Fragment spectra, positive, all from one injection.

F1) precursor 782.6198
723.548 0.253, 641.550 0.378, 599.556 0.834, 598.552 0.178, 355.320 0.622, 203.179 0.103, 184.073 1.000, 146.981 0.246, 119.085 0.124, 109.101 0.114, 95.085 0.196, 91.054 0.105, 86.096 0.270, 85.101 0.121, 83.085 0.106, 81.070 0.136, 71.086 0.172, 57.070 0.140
Best ion formula, uncertain: C43H87N2NaO6P+. What was isolated is the M+1 isotope of that ion. The spectrum may be mixed. tR 19.8 min. Energy setting: 27.5.

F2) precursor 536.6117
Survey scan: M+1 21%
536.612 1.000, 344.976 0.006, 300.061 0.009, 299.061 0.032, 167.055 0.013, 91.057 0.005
Likely siloxane background ion. tR 19.8 min. Energy setting: 27.5.

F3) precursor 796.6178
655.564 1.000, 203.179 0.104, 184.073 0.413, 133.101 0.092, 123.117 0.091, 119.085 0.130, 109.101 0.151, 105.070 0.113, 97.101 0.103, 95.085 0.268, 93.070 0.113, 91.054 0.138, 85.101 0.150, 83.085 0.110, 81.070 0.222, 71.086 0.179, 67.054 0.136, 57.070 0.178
Best ion formula, uncertain: C46H87NO7P+. Another ion of the same compound would help confirm this. The spectrum may be mixed. tR 19.8 min. Energy setting: 27.5.

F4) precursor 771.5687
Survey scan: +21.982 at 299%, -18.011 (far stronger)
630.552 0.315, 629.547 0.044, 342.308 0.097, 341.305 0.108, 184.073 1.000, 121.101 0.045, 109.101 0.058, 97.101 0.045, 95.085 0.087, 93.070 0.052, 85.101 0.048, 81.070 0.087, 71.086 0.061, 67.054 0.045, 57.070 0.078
Neutral losses: C2H8NO4P to 630.552. Best ion formula, uncertain: C43H81NO8P+. What was isolated is the M+1 isotope of that ion. tR 19.8 min. Energy setting: 27.5.

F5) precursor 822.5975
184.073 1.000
Ion C47H85NO8P+, likely [M+H]+ of C47H84NO8P; structure open. The spectrum may be mixed. tR 19.8 min. Energy setting: 27.5.

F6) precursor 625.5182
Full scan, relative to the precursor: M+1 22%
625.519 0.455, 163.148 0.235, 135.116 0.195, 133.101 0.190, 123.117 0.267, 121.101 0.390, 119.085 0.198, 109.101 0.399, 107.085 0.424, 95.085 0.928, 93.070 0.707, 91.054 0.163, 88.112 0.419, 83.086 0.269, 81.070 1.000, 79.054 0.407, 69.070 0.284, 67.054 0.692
Ion C41H69O4+, likely [M+H-H2O]+ of C41H70O5; structure open. tR 19.8 min. Energy setting: 27.5.

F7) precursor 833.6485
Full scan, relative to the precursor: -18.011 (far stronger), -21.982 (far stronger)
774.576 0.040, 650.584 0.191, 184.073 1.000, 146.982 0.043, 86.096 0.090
Best ion formula, uncertain: C47H91N2NaO6P+. tR 19.8 min. Energy setting: 27.5.

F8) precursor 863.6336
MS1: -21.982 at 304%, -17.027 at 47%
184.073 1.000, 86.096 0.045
Likely the lipid PC 42:6 (C50H88NO8P, [M+H]+). What was isolated is the M+1 isotope of that ion. tR 19.8 min. Energy setting: 27.5.

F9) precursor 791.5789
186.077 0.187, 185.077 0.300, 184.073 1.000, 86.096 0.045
Likely the lipid PC O-38:7 (C46H80NO7P, [M+H]+). What was isolated is the M+1 isotope of that ion. The spectrum may be mixed. tR 19.8 min. Energy setting: 27.5.

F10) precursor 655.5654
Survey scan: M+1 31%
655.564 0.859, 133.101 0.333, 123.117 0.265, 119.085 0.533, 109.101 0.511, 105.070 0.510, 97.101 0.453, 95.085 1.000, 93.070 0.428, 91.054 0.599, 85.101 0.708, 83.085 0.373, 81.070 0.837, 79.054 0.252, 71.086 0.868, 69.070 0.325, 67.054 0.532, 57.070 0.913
Best ion formula, uncertain: C43H75O4+. tR 19.8 min. Energy setting: 27.5.

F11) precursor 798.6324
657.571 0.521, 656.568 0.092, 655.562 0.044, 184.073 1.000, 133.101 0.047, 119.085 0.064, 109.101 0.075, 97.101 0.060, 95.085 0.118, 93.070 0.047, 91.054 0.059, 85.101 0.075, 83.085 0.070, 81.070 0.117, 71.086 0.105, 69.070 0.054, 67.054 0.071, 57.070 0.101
Ion C46H89NO7P+, likely [M+H]+ of C46H88NO7P; structure open. A better scan would help confirm this. The spectrum may be mixed. tR 19.9 min. Energy setting: 27.5.

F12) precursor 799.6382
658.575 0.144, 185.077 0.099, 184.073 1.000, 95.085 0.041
Lipid PC O-38:3 (C46H88NO7P, [M+H]+); chains and positions are not fixed. What was isolated is the M+1 isotope of that ion. The spectrum may be mixed. tR 19.9 min. Energy setting: 27.5.

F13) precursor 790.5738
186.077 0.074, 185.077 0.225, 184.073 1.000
Best ion formula, uncertain: C44H82NNaO7P+. The spectrum may be mixed. tR 19.9 min. Energy setting: 27.5.

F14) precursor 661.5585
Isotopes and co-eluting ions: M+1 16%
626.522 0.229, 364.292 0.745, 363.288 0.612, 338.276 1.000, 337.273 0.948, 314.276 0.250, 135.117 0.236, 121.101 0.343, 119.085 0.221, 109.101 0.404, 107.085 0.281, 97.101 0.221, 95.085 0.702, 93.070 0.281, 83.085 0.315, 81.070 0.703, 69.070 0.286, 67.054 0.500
Neutral losses: H2O + NH3 to 626.522. Small ions: 95.085 C7H11+, 81.070 C6H9+, 67.054 C5H7+. No confident formula. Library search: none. tR 19.9 min. Energy setting: 27.5.

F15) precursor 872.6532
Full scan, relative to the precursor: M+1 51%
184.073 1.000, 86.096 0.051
Best ion formula, uncertain: C52H91NO7P+. Another ion of the same compound would help confirm this. tR 19.9 min. Energy setting: 27.5.

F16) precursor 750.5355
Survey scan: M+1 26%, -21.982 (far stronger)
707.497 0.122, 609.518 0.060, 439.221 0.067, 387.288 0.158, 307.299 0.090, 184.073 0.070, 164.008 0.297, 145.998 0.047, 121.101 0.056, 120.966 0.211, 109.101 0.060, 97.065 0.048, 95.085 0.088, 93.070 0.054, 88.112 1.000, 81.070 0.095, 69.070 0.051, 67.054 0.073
Best ion formula, uncertain: C41H78NNaO7P+. tR 19.9 min. Energy setting: 27.5.

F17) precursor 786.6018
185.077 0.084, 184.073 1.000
Best ion formula, uncertain: C44H85NO8P+. A better scan would help confirm this. The spectrum may be mixed. tR 19.9 min. Energy setting: 27.5.

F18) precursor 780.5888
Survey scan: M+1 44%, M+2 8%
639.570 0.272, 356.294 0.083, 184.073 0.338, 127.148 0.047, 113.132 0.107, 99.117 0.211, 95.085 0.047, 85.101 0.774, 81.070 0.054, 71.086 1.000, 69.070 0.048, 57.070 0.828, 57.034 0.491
Neutral losses: C2H8NO4P to 639.570. Best ion formula, uncertain: C45H83NO7P+. tR 19.9 min. Energy setting: 27.5.

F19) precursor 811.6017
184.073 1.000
Likely the lipid PC 38:4 (C46H84NO8P, [M+H]+). What was isolated is the M+1 isotope of that ion. The spectrum may be mixed. tR 19.9 min. Energy setting: 27.5.

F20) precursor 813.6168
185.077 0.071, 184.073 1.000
Lipid PC 38:3 (C46H86NO8P, [M+H]+); chains and positions are not fixed. What was isolated is the M+1 isotope of that ion. The spectrum may be mixed. tR 19.9 min. Energy setting: 27.5.

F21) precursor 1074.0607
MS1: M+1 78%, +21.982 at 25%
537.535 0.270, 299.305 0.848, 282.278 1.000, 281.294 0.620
Best ion formula, uncertain: C68H137N4O4+. tR 19.9 min. Energy setting: 27.5.
Candidates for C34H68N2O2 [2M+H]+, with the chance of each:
0.30 N-[2-(hexadecanoylamino)ethyl]hexadecanamide, CCCCCCCCCCCCCCCC(=O)NCCNC(=O)CCCCCCCCCCCCCCC
0.03 2-pentyl-N-[2-(2-pentylundecanoylamino)ethyl]undecanamide, CCCCCCCCCC(CCCCC)C(=O)NCCNC(=O)C(CCCCC)CCCCCCCCC
0.03 CCCCCCCCCCCCCCCC(=O)NCC(C)CNC(=O)CCCCCCCCCCCCC (in silico)
0.64 not listed

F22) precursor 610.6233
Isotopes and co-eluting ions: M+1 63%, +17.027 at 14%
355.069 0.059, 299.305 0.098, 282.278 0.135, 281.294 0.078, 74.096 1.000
Small ions: 74.096 C4H12N+. Tentative formulas, best first: C38H80N3O2+ 0.89. If right, neutral C38H79N3O2, [M+H]+. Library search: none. tR 19.9 min. Energy setting: 27.5.

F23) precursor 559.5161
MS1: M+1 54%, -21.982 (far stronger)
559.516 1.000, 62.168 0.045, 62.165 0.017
Ion formula C34H68N2NaO2+; adduct and structure open. Another ion of the same compound would help confirm this. tR 19.9 min. Energy setting: 27.5.

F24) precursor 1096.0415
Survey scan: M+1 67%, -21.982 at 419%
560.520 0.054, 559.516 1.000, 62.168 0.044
Best ion formula, uncertain: C68H136N4NaO4+. Another ion of the same compound would help confirm this. Some main peaks are unassigned, so the spectrum may be mixed. tR 19.9 min. Energy setting: 27.5.

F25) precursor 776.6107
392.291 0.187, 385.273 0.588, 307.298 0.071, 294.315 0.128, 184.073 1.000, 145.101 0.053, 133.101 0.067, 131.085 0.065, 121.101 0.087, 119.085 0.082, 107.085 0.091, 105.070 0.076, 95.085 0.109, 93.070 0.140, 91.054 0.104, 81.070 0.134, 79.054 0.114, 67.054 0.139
Best ion formula, uncertain: C43H87NO8P+. The spectrum may be mixed. tR 19.9 min. Energy setting: 27.5.

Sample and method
Acquired on: Thermo Q Exactive Orbitrap
Run details: method: positive mode; run type: pooled QC; sample source: Heart; genotype: WT; material: Heart
Dataset: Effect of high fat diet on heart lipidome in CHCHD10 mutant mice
